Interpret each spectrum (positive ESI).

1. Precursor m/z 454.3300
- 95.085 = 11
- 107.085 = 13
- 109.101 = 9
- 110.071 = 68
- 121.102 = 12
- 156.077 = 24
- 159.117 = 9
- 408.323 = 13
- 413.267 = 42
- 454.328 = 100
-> By mass alone: 159.117 C12H15+, 156.077 C6H10N3O2+, 121.102 C9H13+, 110.071 C5H8N3+, 109.101 C8H13+, 107.085 C8H11+, 95.085 C7H11+. Often a marker: 110.071 (histidine immonium); isomers are possible. RT 4.3 min.

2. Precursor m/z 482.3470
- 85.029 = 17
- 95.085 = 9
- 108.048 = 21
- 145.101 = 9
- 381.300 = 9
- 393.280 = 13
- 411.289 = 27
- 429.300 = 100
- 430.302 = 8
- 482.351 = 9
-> C27H48NO6+; most likely C27H44O6 as [M+NH4]+. No structure assigned. Class: Steroids and steroid derivatives. RT 4.3 min.
Peak formulas, by exact mass: 85.029 = C4H5O2+; 95.085 = C7H11+; 145.101 = C11H13+; 381.300 = C23H41O4+; 393.280 = C27H37O2+ (loss of H11NO4); 411.289 = C27H39O3+ (loss of H9NO3); 429.300 = C27H41O4+ (loss of 2 H2O + NH3); 482.351 = C27H48NO6+ precursor

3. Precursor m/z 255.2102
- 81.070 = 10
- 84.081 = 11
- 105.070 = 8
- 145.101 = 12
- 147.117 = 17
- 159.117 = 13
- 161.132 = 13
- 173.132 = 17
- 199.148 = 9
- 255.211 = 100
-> Precursor loses C4H8 to 199.148. By mass alone: 173.132 C13H17+, 161.132 C12H17+, 159.117 C12H15+, 147.117 C11H15+, 145.101 C11H13+, 105.070 C8H9+, 81.070 C6H9+. RT 4.2 min.

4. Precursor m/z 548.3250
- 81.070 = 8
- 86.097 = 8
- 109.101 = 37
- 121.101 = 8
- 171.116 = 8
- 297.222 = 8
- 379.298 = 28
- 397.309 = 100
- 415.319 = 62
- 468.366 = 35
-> C27H50NO8S+; most likely C27H46O8S as [M+NH4]+. No structure assigned. RT 4.3 min.

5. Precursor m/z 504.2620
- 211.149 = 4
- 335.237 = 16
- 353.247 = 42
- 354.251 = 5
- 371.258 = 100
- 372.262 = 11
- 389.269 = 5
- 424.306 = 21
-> Ion formula probably C24H42NO8S+. RT 4.2 min.

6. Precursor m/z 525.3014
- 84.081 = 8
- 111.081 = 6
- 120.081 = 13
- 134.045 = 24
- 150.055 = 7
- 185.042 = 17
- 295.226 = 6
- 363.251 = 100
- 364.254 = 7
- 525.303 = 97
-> By mass alone: 120.081 C8H10N+, 111.081 C7H11O+, 84.081 C5H10N+. RT 4.1 min.

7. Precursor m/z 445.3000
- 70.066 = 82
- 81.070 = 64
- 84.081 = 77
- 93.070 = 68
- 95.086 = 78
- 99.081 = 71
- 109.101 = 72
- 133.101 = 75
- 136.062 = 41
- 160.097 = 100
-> By mass alone: 160.097 C7H14NO3+, 136.062 C5H6N5+, 133.101 C10H13+, 109.101 C8H13+, 99.081 C6H11O+, 95.086 C7H11+, 93.070 C7H9+, 84.081 C5H10N+, 81.070 C6H9+, 70.066 C4H8N+. Often a marker: 136.062 (protonated adenine), 84.081 (lysine or pipecolate immonium), 70.066 (proline immonium); isomers are possible. RT 4.1 min.

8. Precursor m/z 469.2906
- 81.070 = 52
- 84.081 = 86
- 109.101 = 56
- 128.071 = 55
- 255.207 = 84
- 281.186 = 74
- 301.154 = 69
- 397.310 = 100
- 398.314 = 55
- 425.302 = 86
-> Precursor loses CO2 to 425.302. By mass alone: 128.071 C6H10NO2+, 109.101 C8H13+, 84.081 C5H10N+, 81.070 C6H9+. Often a marker: 84.081 (lysine or pipecolate immonium); isomers are possible. RT 4.3 min.

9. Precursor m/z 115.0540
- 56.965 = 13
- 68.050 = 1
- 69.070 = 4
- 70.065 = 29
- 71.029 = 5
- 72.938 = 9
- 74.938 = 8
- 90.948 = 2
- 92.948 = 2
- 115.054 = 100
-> Unassigned. RT 4.3 min.

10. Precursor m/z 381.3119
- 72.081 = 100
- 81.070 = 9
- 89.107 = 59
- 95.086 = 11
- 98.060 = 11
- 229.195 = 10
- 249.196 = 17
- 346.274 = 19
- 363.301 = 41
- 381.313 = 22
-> C22H41N2O3+; most likely C22H40N2O3 as [M+H]+. No structure assigned. RT 4.1 min.
Structure candidates for C22H40N2O3 [M+H]+, most likely first: CCCCCC(O)C=CC1CCC(=O)C1CCCCC(=O)NCCCCN (in silico), p=11%; something else, p=89%
Peak formulas, by exact mass: 72.081 = C4H10N+; 81.070 = C6H9+; 89.107 = C4H13N2+; 95.086 = C7H11+; 98.060 = C5H8NO+; 249.196 = C15H25N2O+; 346.274 = C22H36NO2+ (loss of H2O + NH3); 363.301 = C22H39N2O2+ (loss of H2O); 381.313 = C22H41N2O3+ precursor

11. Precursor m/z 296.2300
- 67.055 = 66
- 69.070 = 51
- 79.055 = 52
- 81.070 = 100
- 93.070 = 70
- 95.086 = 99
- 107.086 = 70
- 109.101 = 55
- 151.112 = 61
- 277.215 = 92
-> By mass alone: 95.086 C7H11+, 93.070 C7H9+, 81.070 C6H9+, 79.055 C6H7+, 69.070 C5H9+, 67.055 C5H7+. RT 4.1 min.

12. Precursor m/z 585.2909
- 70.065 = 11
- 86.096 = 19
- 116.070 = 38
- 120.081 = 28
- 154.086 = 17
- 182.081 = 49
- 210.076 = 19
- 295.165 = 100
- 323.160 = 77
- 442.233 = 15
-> C30H41N4O8+; most likely C30H40N4O8 as [M+H]+. No structure assigned. RT 4.2 min.
Peak formulas, by exact mass: 70.065 = C4H8N+; 86.096 = C5H12N+; 116.070 = C5H10NO2+; 120.081 = C8H10N+; 154.086 = C8H12NO2+; 182.081 = C9H12NO3+; 210.076 = C10H12NO4+; 295.165 = C15H23N2O4+; 323.160 = C16H23N2O5+; 442.233 = C24H32N3O5+

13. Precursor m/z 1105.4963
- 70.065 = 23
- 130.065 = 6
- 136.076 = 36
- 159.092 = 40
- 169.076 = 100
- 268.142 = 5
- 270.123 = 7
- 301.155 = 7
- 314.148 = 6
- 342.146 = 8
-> By mass alone: 159.092 C10H11N2+, 136.076 C8H10NO+, 130.065 C9H8N+, 70.065 C4H8N+. Often a marker: 159.092 (tryptophan immonium), 136.076 (tyrosine immonium), 70.065 (proline immonium); isomers are possible. RT 4.3 min.

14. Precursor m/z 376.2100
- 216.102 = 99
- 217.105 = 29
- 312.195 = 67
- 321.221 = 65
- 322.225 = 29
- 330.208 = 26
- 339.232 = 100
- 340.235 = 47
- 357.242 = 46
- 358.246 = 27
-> Precursor loses CH2O2 + H2O to 312.195. RT 4.2 min.

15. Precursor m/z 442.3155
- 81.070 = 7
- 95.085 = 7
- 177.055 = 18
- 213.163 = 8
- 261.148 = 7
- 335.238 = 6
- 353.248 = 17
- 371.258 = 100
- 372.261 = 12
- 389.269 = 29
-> Tentatively alpha-Phocaecholic acid, CC(CC(O)C(=O)O)C1CCC2C3C(O)CC4CC(O)CCC4(C)C3CC(O)C12C or a related isomer (C24H40O6, [M+NH4]+). Class: Steroids and steroid derivatives. RT 4.3 min.
Structure candidates for C24H40O6 [M+NH4]+, most likely first: alpha-Phocaecholic acid, CC(CC(O)C(=O)O)C1CCC2C3C(O)CC4CC(O)CCC4(C)C3CC(O)C12C, p=30%; CC(CC(O)C(=O)O)C1CC(O)C2C3C(O)CC4CC(O)CCC4(C)C3CCC12C, p=11%; 1b,3a,7b-Trihydroxy-5b-cholanoic acid, CC12CCC3C(C(O)CC4CC(O)CC(O)C43C)C1CCC2C(O)CCCC(=O)O, p=8%; CC(CCC(=O)O)C1CCC2C3C(O)CC4CC(O)CCC4(CO)C3CC(O)C12C, p=4%; CC(CCC(=O)O)C1(O)CCC2C3C(O)CC4CC(O)CCC4(C)C3CC(O)C21C, p=3%; something else, p=44%
Peak formulas, by exact mass: 81.070 = C6H9+; 95.085 = C7H11+; 177.055 = C10H9O3+; 213.163 = C16H21+; 353.248 = C24H33O2+ (loss of H11NO4); 371.258 = C24H35O3+ (loss of H9NO3); 389.269 = C24H37O4+ (loss of 2 H2O + NH3)

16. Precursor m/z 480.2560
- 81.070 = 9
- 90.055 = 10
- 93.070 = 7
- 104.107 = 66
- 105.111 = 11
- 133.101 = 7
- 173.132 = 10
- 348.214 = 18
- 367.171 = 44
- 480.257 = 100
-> Precursor loses C5H8O4 to 348.214. By mass alone: 173.132 C13H17+, 133.101 C10H13+, 104.107 C5H14NO+, 93.070 C7H9+, 90.055 C3H8NO2+, 81.070 C6H9+. Often a marker: 104.107 (choline); isomers are possible. Candidate ion formulas, none certain: C23H39NNaO8+ (score 0.09, explains 84%). RT 4.2 min.

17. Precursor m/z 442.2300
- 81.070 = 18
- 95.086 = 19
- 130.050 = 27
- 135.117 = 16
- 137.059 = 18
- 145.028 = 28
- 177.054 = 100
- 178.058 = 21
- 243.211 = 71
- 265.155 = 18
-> Ion formula probably C19H32N5O7+. The call may need more than this one scan. RT 4.2 min.
Peak formulas, by exact mass: 81.070 = C6H9+; 95.086 = C7H11+; 130.050 = C5H8NO3+; 135.117 = C10H15+; 137.059 = C8H9O2+; 145.028 = C9H5O2+; 177.054 = C10H9O3+; 265.155 = C14H21N2O3+

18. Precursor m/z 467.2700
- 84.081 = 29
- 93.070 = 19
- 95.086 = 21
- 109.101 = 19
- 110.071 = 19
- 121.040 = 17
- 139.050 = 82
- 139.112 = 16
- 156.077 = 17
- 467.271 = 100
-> By mass alone: 156.077 C6H10N3O2+, 139.112 C9H15O+, 139.050 C6H7N2O2+, 110.071 C5H8N3+, 109.101 C8H13+, 95.086 C7H11+, 93.070 C7H9+, 84.081 C5H10N+. Often a marker: 110.071 (histidine immonium), 84.081 (lysine or pipecolate immonium); isomers are possible. RT 4.1 min.

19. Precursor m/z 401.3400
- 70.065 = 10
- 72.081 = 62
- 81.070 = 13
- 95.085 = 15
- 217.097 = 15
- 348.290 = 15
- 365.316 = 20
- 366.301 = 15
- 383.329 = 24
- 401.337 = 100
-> Precursor loses H2O to 383.329. By mass alone: 95.085 C7H11+, 81.070 C6H9+, 72.081 C4H10N+, 70.065 C4H8N+. Often a marker: 70.065 (proline immonium); isomers are possible. RT 4.1 min.

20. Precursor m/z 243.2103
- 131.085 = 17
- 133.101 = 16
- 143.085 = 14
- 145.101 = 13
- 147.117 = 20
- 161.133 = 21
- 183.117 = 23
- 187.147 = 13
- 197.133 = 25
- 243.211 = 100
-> Ion formula probably C18H27+. RT 4.4 min.
Peak formulas, by exact mass: 131.085 = C10H11+; 133.101 = C10H13+; 143.085 = C11H11+; 145.101 = C11H13+ (loss of C7H14); 147.117 = C11H15+ (loss of C7H12); 161.133 = C12H17+ (loss of C6H10); 187.147 = C14H19+ (loss of C4H8); 243.211 = C18H27+ precursor

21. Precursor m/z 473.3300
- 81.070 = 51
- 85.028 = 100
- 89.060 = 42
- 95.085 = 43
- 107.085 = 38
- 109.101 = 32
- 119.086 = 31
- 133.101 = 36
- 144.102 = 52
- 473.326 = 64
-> By mass alone: 144.102 C7H14NO2+, 133.101 C10H13+, 119.086 C9H11+, 109.101 C8H13+, 107.085 C8H11+, 95.085 C7H11+, 89.060 C4H9O2+, 85.028 C4H5O2+, 81.070 C6H9+. Often a marker: 89.060 (polyethylene glycol unit); isomers are possible. RT 4.1 min.

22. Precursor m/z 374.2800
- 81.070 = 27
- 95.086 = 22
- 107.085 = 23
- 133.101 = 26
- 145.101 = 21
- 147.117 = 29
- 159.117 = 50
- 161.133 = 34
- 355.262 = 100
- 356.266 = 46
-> By mass alone: 161.133 C12H17+, 159.117 C12H15+, 147.117 C11H15+, 145.101 C11H13+, 133.101 C10H13+, 107.085 C8H11+, 95.086 C7H11+, 81.070 C6H9+. RT 4.1 min.

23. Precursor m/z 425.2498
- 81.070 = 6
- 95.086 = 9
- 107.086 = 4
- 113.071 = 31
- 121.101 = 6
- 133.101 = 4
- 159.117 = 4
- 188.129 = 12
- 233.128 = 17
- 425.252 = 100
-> By mass alone: 159.117 C12H15+, 133.101 C10H13+, 121.101 C9H13+, 113.071 C5H9N2O+, 107.086 C8H11+, 95.086 C7H11+, 81.070 C6H9+. RT 4.1 min.

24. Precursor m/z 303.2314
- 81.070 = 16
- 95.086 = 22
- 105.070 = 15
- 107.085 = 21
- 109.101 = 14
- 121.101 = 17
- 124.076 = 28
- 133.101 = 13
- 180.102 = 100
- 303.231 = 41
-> The ion is C20H31O2+. This scan alone may not settle the call. RT 4.1 min.
Peak formulas, by exact mass: 81.070 = C6H9+; 95.086 = C7H11+; 105.070 = C8H9+; 107.085 = C8H11+; 109.101 = C8H13+; 121.101 = C9H13+; 133.101 = C10H13+; 303.231 = C20H31O2+ precursor

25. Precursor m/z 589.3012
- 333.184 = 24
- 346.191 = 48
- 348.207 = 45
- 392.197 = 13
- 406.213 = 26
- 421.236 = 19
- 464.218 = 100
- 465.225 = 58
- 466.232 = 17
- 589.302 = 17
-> C33H41N4O6+; most likely C33H40N4O6 as [M+H]+. No structure assigned. Class: Tetrapyrroles and derivatives. RT 4.4 min.
Structure candidates for C33H40N4O6 [M+H]+, most likely first: CC=C1C(=CC2=NC(=Cc3[nH]c(CC4NC(=O)C(CC)=C4C)c(C)c3CCC(=O)O)C(CCC(=O)O)=C2C)NC(=O)C1C (in silico), p=13%; something else, p=87%
Peak formulas, by exact mass: 346.191 = C22H24N3O+; 348.207 = C22H26N3O+; 392.197 = C23H26N3O3+; 406.213 = C24H28N3O3+; 464.218 = C26H30N3O5+; 465.225 = C26H31N3O5+•; 466.232 = C26H32N3O5+; 589.302 = C33H41N4O6+ precursor

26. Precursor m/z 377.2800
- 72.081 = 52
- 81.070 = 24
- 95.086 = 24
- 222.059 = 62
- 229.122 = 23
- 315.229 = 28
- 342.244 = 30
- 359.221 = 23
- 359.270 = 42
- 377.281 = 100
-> Ion formula probably C22H37N2O3+. This scan alone may not settle the call. RT 4.2 min.
Peak formulas, by exact mass: 72.081 = C4H10N+; 81.070 = C6H9+; 95.086 = C7H11+; 342.244 = C22H32NO2+ (loss of H2O + NH3); 359.270 = C22H35N2O2+ (loss of H2O); 377.281 = C22H37N2O3+ precursor

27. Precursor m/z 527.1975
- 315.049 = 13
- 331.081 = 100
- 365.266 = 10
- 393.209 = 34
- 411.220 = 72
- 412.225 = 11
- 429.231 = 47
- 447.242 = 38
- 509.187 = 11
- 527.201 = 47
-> Precursor loses H2O to 509.187, SO3 to 447.242. RT 4.3 min.

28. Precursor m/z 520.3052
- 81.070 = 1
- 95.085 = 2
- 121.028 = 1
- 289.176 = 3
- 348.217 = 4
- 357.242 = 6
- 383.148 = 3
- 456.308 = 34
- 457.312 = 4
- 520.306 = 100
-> Ion formula probably C27H47NNaO5S+. RT 4.4 min.
Structure candidates for C27H47NO5S [M+Na]+, most likely first: CC(CCC(=O)NCCS(C)=O)C1CCC2C3C(O)CC4CC(O)CCC4(C)C3CC(O)C12C, p=13%; something else, p=87%
Peak formulas, by exact mass: 81.070 = C6H9+; 95.085 = C7H11+; 121.028 = C7H5O2+; 348.217 = C20H30NO4+; 357.242 = C18H38NaO3S+; 456.308 = C26H43NNaO4+ (loss of CH4OS); 520.306 = C27H47NNaO5S+ precursor

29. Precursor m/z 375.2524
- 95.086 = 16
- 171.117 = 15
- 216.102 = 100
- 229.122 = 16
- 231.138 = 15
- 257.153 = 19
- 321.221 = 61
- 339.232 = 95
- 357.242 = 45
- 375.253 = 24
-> The ion is C23H35O4+. RT 4.2 min.
Structure candidates, most likely first: CC(CC(=O)O)C1CCC2C3C(=O)CC4CC(O)CCC4(C)C3CC(O)C12C as [M+H-H2O]+, p=40%; CC12CCC(O)CC1CCC1C2CC(O)C2(C)C(C3=CC(=O)OC3)CCC12 as [M+H]+, p=7%; Digitoxigenin, CC12CCC(O)CC1CCC1C2CCC2(C)C(C3=CC(=O)OC3)CCC12O as [M+H]+, p=4%; CC12CCC(O)CC1CC(=O)C1C2CC(O)C2(C)C(CCCC(=O)O)CCC12 as [M+H-H2O]+, p=3%; something else, p=46%
Peak formulas, by exact mass: 95.086 = C7H11+; 171.117 = C13H15+; 229.122 = C15H17O2+; 231.138 = C15H19O2+; 257.153 = C17H21O2+; 321.221 = C23H29O+ (loss of 3 H2O); 339.232 = C23H31O2+ (loss of 2 H2O); 357.242 = C23H33O3+ (loss of H2O); 375.253 = C23H35O4+ precursor

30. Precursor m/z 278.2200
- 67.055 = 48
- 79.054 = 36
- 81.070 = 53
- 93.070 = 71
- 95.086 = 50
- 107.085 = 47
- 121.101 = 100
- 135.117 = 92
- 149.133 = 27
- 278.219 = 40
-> By mass alone: 95.086 C7H11+, 81.070 C6H9+, 67.055 C5H7+. RT 4.2 min.

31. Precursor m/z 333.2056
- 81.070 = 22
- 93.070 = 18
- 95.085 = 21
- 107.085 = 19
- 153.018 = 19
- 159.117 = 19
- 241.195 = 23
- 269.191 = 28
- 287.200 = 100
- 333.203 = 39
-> Tentatively pinusolidic acid, C=C1CCC2C(C)(C(=O)O)CCCC2(C)C1CCC1=CCOC1=O (C20H28O4, [M+H]+). RT 4.1 min.
Structure candidates for C20H28O4 [M+H]+, most likely first: pinusolidic acid, C=C1CCC2C(C)(C(=O)O)CCCC2(C)C1CCC1=CCOC1=O, p=54%; C=C1CCC2C(C)(C(=O)O)CCCC2(C)C1CCC1=CC(=O)OC1, p=7%; Gibberellin A12, C=C1CC23CC1CCC2C1(C)CCCC(C)(C(=O)O)C1C3C(=O)O, p=7%; CC1CCC2C3(C)CCCC2(OC3=O)C1(C)CCC1=CC(=O)OC1, p=4%; C=C1C(=O)OC23CCC4C(C)(C(=O)O)CCCC4(C)C2CCC1C3, p=3%; something else, p=25%
Peak formulas, by exact mass: 81.070 = C6H9+; 93.070 = C7H9+; 95.085 = C7H11+; 107.085 = C8H11+; 153.018 = C7H5O4+; 159.117 = C12H15+; 241.195 = C18H25+ (loss of C2H4O4); 269.191 = C19H25O+ (loss of CH2O2 + H2O); 287.200 = C19H27O2+ (loss of CH2O2); 333.203 = C20H29O4+ precursor

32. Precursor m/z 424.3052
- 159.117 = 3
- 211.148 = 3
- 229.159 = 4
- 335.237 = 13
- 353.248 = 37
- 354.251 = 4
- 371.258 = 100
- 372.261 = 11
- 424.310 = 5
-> [M+NH4]+ of C24H38O5; probably 3-Dehydrocholic acid, CC(CCC(=O)O)C1CCC2C3C(O)CC4CC(=O)CCC4(C)C3CC(O)C12C or a near isomer. Class: Steroids and steroid derivatives. RT 4.2 min.
Structure candidates for C24H38O5 [M+NH4]+, most likely first: 3-Dehydrocholic acid, CC(CCC(=O)O)C1CCC2C3C(O)CC4CC(=O)CCC4(C)C3CC(O)C12C, p=39%; something else, p=61%
Peak formulas, by exact mass: 335.237 = C24H31O+ (loss of H11NO4); 353.248 = C24H33O2+ (loss of H9NO3); 371.258 = C24H35O3+ (loss of 2 H2O + NH3); 424.310 = C24H42NO5+ precursor

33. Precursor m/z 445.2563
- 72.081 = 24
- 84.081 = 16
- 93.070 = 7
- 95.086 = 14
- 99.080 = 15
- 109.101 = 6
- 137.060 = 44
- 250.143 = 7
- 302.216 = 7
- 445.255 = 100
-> By mass alone: 109.101 C8H13+, 99.080 C6H11O+, 95.086 C7H11+, 93.070 C7H9+, 84.081 C5H10N+, 72.081 C4H10N+. Often a marker: 84.081 (lysine or pipecolate immonium); isomers are possible. RT 4.1 min.

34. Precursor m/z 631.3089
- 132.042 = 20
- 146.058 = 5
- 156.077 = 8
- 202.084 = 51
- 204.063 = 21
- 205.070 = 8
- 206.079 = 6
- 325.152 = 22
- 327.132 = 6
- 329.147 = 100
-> Ion formula probably C33H44N4NaO7+. RT 4.2 min.
Structure candidates for C33H44N4O7 [M+Na]+, most likely first: CCC1=C(C)C(Cc2[nH]c(Cc3[nH]c(CC4NC(=O)C(C)=C4CCO)c(C)c3CCC(=O)O)c(CCC(=O)O)c2C)NC1=O, p=25%; something else, p=75%
Peak formulas, by exact mass: 132.042 = C6H7NNaO+; 146.058 = C7H9NNaO+; 156.077 = C6H10N3O2+; 202.084 = C10H13NNaO2+; 204.063 = C9H11NNaO3+; 327.132 = C16H20N2NaO4+; 329.147 = C16H22N2NaO4+

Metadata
Species: Homo sapiens
Mass spectrometer: Q Exactive
Preparation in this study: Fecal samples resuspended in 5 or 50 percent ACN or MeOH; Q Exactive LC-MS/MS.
This injection: material: feces; extract: 5% acetonitrile
Data set: Fecal characterization test dataset
Accession: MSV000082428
